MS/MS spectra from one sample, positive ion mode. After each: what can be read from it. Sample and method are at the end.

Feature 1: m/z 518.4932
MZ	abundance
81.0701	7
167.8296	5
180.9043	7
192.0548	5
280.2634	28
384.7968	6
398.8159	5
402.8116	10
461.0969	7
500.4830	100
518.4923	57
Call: Losses from the precursor: H2O to 500.4830. Tentative formulas, best first: C34H64NO2+, score 0.95. Under C34H64NO2+: assigned ions: 500.4830 C34H62NO+, 280.2634 C18H34NO+, 81.0701 C6H9+.

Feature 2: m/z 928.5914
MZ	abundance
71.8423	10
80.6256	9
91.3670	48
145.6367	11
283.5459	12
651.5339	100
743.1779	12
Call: A weak lead: PI 38:4, C47H83O13P, [M+CH3CN+H]+. Another ion of the same compound would help confirm this.

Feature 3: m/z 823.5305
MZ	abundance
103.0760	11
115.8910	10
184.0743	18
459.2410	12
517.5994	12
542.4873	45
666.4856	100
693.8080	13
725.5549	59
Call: Losses from the precursor: H3PO4 to 725.5549. Fragments with one fitting formula: 103.0760 C5H11O2+.

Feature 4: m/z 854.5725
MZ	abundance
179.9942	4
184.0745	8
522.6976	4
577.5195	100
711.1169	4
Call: C48H82NNaO8P+; most likely C48H82NO8P as [M+Na]+. No structure assigned. Likely class: Glycerophospholipids. Another ion of the same compound would help confirm this.

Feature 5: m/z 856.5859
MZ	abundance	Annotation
184.0736	100	C5H15NO4P+
308.3521	5
576.4756	4
Call: C50H83NO8P+; most likely C50H82NO8P as [M+H]+. No structure assigned.

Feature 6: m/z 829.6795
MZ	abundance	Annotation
184.0735	100	C5H15NO4P+
Call: Probably SM 42:2;O3, C47H93N2O7P, as [M+H]+.

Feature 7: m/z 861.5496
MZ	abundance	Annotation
74.0284	9
254.9517	13
313.2736	100	C19H37O3+
601.5220	97	C39H69O4+
638.2371	10
728.0190	12
Call: C45H82O13P+; most likely C45H81O13P as [M+H]+. No structure assigned. Likely class: Glycerophospholipids.

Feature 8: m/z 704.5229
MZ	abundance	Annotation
184.0735	100	C5H15NO4P+
Call: C38H75NO8P+; most likely C38H74NO8P as [M+H]+. No structure assigned.

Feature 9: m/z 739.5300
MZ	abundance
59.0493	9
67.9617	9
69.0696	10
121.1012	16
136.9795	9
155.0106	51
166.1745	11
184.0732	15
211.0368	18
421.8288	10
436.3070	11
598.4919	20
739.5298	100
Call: Fragments with one fitting formula: 121.1012 C9H13+, 69.0696 C5H9+, 59.0493 C3H7O+.

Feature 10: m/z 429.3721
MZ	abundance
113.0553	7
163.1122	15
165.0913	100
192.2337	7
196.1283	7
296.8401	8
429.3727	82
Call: Fragments with one fitting formula: 163.1122 C11H15O+. Tentative formulas, best first: C29H49O2+, score 0.29.

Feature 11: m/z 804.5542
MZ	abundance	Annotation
184.0734	100	C5H15NO4P+
Call: C46H79NO8P+; most likely C46H78NO8P as [M+H]+. No structure assigned.

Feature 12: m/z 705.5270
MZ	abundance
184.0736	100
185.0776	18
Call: Lipid PC 30:1 (C38H74NO8P, [M+H]+); chains and positions are not fixed. The selected precursor is its M+1 isotope peak.

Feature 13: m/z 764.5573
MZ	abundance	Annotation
184.0735	100
337.2739	7	C21H37O3+
339.2884	13
623.5048	31
Call: Best ion formula, uncertain: C42H80NNaO7P+. The call may need more than this one scan.

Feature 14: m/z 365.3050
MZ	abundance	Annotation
67.0545	5	C5H7+
69.0702	12	C5H9+
81.0701	13	C6H9+
83.0857	6	C6H11+
93.0702	4	C7H9+
95.0859	19	C7H11+
97.1013	13	C7H13+
109.1015	11	C8H13+
121.1013	3	C9H13+
123.1165	3	C9H15+
147.1170	3	C11H15+
203.0527	6
315.0857	3
365.3052	100	C23H41O3+ precursor
Call: Best ion formula, uncertain: C23H41O3+.

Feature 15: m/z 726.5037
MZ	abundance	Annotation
51.9455	8
70.0472	9
86.0966	17	C5H12N+
108.8624	9
146.9813	87	C2H5NaO4P+
521.4585	13	C33H61O4+
530.9078	12
543.4403	100
667.4296	46	C35H65NaO8P+
726.4987	43	C38H74NNaO8P+ precursor
Call: C38H74NNaO8P+; most likely C38H74NO8P as [M+Na]+. No structure assigned. Likely class: Glycerophospholipids.

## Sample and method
Species: Homo sapiens
Mass spectrometer: Thermo Q Exactive Orbitrap
Sample: material: prostate cancer cells; genotype: THEM6 knockout 2 (CRISPR); strain: 22Rv1; extract: butanol-methanol 1:1; condition: 22rv1_T6_KO2; chromatography: Reversed phase; Acquity CSH C18 (100 x 2.1mm, 1.7um)
Data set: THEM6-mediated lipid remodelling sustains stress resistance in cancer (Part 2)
